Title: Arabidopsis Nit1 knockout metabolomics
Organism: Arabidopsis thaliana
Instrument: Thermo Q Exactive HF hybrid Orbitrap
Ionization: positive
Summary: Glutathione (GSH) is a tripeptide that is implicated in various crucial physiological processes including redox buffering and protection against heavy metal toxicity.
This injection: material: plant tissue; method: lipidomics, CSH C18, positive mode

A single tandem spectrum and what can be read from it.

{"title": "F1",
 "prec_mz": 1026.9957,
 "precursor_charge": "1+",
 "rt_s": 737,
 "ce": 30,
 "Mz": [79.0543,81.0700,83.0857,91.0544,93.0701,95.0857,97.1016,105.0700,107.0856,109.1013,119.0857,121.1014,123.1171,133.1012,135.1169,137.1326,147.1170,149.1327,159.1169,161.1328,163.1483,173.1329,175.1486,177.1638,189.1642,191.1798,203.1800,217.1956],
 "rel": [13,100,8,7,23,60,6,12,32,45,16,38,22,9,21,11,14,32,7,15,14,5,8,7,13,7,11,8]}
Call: By mass alone: 149.1327 C11H17+, 109.1013 C8H13+, 107.0856 C8H11+, 95.0857 C7H11+, 81.0700 C6H9+. No formula scored well. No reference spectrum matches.
